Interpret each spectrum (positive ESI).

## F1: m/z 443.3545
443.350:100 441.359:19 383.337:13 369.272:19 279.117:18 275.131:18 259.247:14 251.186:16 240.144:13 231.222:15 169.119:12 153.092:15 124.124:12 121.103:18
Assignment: Tentative composition C29H47O3+. A better scan would help confirm this. Much of the strong signal is not assigned to this ion. Retention time: 7.2 min.

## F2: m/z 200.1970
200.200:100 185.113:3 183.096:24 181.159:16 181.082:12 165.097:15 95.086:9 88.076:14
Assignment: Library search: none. Formula: undetermined. Retention time: 1.8 min.

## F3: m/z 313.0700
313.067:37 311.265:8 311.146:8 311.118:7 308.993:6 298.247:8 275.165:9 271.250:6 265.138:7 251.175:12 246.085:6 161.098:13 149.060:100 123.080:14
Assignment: [M+Na]+ of C15H14O6, probably epicatechin, Oc1cc(O)c2c(c1)OC(c1ccc(O)c(O)c1)C(O)C2. This ion alone may not settle the call. Retention time: 2.1 min.
Annotated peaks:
123.080 C8H11O+
149.060 C9H9O2+
313.067 C15H14NaO6+ (precursor)

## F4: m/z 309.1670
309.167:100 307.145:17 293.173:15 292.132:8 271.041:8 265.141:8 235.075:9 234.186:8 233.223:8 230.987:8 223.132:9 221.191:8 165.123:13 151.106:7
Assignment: Tentative composition C15H26NaO5+. A better scan would help confirm this. Retention time: 3.0 min.

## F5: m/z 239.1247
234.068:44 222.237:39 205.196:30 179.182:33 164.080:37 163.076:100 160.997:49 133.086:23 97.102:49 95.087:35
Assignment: Tentative composition C11H20NaO4+. Retention time: 1.2 min.

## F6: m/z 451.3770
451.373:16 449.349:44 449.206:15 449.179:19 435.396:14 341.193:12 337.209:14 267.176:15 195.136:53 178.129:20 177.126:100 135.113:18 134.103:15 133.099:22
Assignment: Tentative composition C28H51O4+. Much of the strong signal is not assigned to this ion. Retention time: 8.9 min.

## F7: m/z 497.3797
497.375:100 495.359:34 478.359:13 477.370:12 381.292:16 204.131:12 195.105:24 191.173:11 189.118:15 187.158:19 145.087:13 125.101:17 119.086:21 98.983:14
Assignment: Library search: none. Formula: undetermined. Small ions: 119.086 C9H11+. Retention time: 8.0 min.

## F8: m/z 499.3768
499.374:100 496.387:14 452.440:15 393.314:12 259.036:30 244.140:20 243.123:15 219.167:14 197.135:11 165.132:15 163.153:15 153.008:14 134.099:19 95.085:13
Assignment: Tentative composition C30H52NaO4+. This ion alone may not settle the call. Much of the strong signal is not assigned to this ion. Retention time: 8.9 min.

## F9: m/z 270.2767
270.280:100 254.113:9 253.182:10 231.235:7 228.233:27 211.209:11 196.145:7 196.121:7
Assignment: The ion is C17H36NO+. A better scan would help confirm this. Retention time: 7.3 min.

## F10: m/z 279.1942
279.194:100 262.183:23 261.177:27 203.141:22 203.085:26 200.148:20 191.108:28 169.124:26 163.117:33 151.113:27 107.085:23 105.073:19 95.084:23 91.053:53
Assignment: Tentative composition C17H27O3+. A better scan would help confirm this. Much of the strong signal is not assigned to this ion. Retention time: 8.9 min.

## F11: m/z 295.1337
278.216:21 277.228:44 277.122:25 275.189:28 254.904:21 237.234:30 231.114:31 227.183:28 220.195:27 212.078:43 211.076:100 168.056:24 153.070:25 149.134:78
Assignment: Tentative composition C19H19O3+. A better scan would help confirm this. Retention time: 4.6 min.

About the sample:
MS platform: maXis
Run details: run type: blank
Dataset: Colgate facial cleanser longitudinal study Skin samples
